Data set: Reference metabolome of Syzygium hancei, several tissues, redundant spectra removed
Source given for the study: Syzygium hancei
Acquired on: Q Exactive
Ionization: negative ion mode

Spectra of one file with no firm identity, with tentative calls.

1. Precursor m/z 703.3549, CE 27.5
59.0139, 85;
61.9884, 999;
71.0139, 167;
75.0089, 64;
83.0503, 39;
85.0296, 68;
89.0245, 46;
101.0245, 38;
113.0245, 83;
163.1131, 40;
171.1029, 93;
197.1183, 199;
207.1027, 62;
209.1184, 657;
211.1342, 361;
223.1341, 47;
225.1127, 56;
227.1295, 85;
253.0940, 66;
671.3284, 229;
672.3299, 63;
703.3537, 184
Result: Losses from the precursor: CH4O to 671.3284. By mass alone: 171.1029 C9H15O3-, 113.0245 C5H5O3-, 85.0296 C4H5O2-, 75.0089 C2H3O3-, 71.0139 C3H3O2-, 59.0139 C2H3O2-.

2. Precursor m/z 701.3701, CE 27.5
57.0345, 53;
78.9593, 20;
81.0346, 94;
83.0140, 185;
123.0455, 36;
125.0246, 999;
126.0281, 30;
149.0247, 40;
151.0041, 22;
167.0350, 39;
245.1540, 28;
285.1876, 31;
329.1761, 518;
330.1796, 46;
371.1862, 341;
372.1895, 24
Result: By mass alone: 125.0246 C6H5O3-, 83.0140 C4H3O2-, 81.0346 C5H5O-, 57.0345 C3H5O-.

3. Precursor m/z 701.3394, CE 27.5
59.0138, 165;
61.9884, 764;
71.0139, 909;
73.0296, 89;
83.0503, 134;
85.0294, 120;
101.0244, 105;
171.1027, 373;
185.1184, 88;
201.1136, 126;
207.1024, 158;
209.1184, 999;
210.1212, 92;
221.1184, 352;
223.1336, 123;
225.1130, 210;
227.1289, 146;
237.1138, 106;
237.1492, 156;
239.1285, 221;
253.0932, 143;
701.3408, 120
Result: By mass alone: 171.1027 C9H15O3-, 101.0244 C4H5O3-, 85.0294 C4H5O2-, 83.0503 C5H7O-, 73.0296 C3H5O2-, 71.0139 C3H3O2-, 59.0138 C2H3O2-.

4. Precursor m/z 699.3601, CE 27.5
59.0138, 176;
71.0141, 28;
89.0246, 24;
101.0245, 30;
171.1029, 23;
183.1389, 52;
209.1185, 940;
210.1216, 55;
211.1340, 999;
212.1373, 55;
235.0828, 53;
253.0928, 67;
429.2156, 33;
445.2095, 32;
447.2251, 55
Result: Tentative composition C35H55O14-.
Peak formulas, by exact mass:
  59.0138 = C2H3O2-
  183.1389 = C11H19O2-
  209.1185 = C12H17O3-
  211.1340 = C12H19O3-
  235.0828 = C9H15O7-
  253.0928 = C9H17O8-
  447.2251 = C21H35O10-

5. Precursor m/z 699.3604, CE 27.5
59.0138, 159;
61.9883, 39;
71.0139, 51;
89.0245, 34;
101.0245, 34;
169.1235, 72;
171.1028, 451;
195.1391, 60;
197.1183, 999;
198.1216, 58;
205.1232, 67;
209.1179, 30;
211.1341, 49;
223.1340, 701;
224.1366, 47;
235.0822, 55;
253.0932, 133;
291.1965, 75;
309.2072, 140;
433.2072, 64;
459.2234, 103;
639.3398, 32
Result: By mass alone: 171.1028 C9H15O3-, 169.1235 C10H17O2-, 71.0139 C3H3O2-, 59.0138 C2H3O2-.

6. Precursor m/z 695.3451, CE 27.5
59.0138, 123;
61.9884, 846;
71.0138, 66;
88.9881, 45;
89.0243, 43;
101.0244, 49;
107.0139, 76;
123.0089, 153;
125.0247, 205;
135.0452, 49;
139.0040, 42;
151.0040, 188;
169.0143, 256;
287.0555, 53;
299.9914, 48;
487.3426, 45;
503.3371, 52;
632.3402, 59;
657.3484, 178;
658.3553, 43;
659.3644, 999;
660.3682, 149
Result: By mass alone: 125.0247 C6H5O3-, 71.0138 C3H3O2-, 59.0138 C2H3O2-.

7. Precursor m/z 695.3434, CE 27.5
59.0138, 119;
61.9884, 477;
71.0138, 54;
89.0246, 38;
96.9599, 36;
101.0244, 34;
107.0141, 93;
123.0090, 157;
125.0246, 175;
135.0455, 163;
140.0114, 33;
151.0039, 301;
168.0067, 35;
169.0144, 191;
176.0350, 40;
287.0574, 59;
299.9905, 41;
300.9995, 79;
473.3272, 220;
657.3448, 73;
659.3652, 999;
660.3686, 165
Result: By mass alone: 125.0246 C6H5O3-, 71.0138 C3H3O2-, 59.0138 C2H3O2-.

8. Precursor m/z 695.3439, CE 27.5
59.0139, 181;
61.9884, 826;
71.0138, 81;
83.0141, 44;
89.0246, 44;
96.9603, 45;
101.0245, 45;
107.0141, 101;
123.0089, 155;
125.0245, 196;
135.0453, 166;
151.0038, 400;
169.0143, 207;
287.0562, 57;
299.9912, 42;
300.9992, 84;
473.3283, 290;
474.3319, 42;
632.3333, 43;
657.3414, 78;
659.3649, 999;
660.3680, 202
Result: By mass alone: 125.0245 C6H5O3-, 71.0138 C3H3O2-, 59.0139 C2H3O2-.

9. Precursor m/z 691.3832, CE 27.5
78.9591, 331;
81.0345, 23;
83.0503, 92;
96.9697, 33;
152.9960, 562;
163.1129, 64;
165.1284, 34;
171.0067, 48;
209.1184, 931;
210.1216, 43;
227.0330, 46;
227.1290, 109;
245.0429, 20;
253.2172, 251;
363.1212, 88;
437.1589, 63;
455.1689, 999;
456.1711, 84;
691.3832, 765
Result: Tentative composition C34H60O12P-.
Peak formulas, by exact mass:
  78.9591 = O3P-
  83.0503 = C5H7O-
  152.9960 = C3H6O5P-
  163.1129 = C11H15O-
  171.0067 = C3H8O6P-
  209.1184 = C12H17O3-
  227.0330 = C6H12O7P-
  227.1290 = C12H19O4-
  253.2172 = C16H29O2-
  363.1212 = C15H24O8P-
  437.1589 = C18H30O10P-
  455.1689 = C18H32O11P-
  691.3832 = C34H60O12P- precursor

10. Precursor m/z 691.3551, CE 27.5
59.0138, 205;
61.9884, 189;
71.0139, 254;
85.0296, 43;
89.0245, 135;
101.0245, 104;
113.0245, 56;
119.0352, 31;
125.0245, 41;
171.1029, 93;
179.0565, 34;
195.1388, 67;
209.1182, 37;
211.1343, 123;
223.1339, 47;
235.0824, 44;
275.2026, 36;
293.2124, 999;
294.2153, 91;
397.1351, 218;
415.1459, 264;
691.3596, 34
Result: Tentative composition C33H55O15-.
Peak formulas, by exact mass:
  59.0138 = C2H3O2-
  71.0139 = C3H3O2-
  85.0296 = C4H5O2-
  89.0245 = C3H5O3-
  101.0245 = C4H5O3-
  113.0245 = C5H5O3-
  125.0245 = C6H5O3-
  171.1029 = C9H15O3-
  195.1388 = C12H19O2-
  211.1343 = C12H19O3-
  223.1339 = C13H19O3-
  235.0824 = C9H15O7-
  293.2124 = C18H29O3-
  397.1351 = C15H25O12-
  415.1459 = C15H27O13-
  691.3596 = C33H55O15- precursor

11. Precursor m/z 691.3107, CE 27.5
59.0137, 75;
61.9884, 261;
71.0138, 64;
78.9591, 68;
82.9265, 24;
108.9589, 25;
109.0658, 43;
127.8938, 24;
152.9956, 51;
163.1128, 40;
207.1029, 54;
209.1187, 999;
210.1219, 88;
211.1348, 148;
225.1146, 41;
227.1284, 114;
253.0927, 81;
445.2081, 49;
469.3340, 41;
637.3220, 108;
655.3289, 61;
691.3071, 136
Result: By mass alone: 71.0138 C3H3O2-, 59.0137 C2H3O2-.

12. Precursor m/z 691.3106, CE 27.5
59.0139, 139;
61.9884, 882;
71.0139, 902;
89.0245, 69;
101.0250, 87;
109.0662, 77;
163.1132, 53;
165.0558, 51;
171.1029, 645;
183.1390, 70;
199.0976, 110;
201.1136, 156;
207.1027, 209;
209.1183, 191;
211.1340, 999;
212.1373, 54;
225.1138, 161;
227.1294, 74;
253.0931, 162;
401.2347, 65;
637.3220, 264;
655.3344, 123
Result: Losses from the precursor: HCl to 655.3344. By mass alone: 171.1029 C9H15O3-, 163.1132 C11H15O-, 109.0662 C7H9O-, 101.0250 C4H5O3-, 89.0245 C3H5O3-, 71.0139 C3H3O2-, 59.0139 C2H3O2-.

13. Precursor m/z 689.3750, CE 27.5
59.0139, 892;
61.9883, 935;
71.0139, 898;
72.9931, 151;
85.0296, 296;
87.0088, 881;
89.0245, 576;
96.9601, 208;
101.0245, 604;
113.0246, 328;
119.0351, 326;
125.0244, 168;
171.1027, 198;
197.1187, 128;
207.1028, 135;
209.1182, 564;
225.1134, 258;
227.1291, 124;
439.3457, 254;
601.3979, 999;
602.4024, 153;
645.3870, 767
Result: Tentative composition C34H57O14-.
Peak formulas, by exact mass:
  59.0139 = C2H3O2-
  71.0139 = C3H3O2-
  72.9931 = C2HO3-
  85.0296 = C4H5O2-
  87.0088 = C3H3O3-
  89.0245 = C3H5O3-
  101.0245 = C4H5O3-
  113.0246 = C5H5O3-
  119.0351 = C4H7O4-
  125.0244 = C6H5O3-
  171.1027 = C9H15O3-
  197.1187 = C11H17O3-
  207.1028 = C12H15O3-
  209.1182 = C12H17O3-
  225.1134 = C12H17O4-
  227.1291 = C12H19O4-
  601.3979 = C32H57O10- (loss of C2O4)
  645.3870 = C33H57O12- (loss of CO2)

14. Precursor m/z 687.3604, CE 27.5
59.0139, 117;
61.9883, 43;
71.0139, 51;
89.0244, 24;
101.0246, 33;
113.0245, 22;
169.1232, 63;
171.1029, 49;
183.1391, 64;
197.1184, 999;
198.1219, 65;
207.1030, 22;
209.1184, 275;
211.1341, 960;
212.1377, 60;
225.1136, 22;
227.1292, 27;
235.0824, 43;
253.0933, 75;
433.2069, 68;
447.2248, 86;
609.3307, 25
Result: C34H55O14-; most likely C34H56O14 as [M-H]-. No structure assigned.
Peak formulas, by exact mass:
  59.0139 = C2H3O2-
  71.0139 = C3H3O2-
  169.1232 = C10H17O2-
  171.1029 = C9H15O3-
  183.1391 = C11H19O2-
  197.1184 = C11H17O3-
  209.1184 = C12H17O3-
  211.1341 = C12H19O3-
  235.0824 = C9H15O7-
  253.0933 = C9H17O8-
  447.2248 = C21H35O10-

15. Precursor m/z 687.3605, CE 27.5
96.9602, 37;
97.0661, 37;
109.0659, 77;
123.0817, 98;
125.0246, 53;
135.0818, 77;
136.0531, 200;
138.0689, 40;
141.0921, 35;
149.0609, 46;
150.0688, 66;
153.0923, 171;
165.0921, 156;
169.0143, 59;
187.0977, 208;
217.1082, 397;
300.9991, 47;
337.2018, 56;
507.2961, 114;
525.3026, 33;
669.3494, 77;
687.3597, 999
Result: C34H55O14-; most likely C34H56O14 as [M-H]-. No structure assigned.
Peak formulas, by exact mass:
  97.0661 = C6H9O-
  109.0659 = C7H9O-
  123.0817 = C8H11O-
  125.0246 = C6H5O3-
  135.0818 = C9H11O-
  136.0531 = C8H8O2-•
  138.0689 = C8H10O2-•
  141.0921 = C8H13O2-
  149.0609 = C9H9O2-
  150.0688 = C9H10O2-•
  153.0923 = C9H13O2-
  165.0921 = C10H13O2-
  169.0143 = C7H5O5-
  187.0977 = C9H15O4-
  217.1082 = C10H17O5-
  337.2018 = C19H29O5-
  507.2961 = C28H43O8-
  669.3494 = C34H53O13- (loss of H2O)
  687.3597 = C34H55O14- precursor
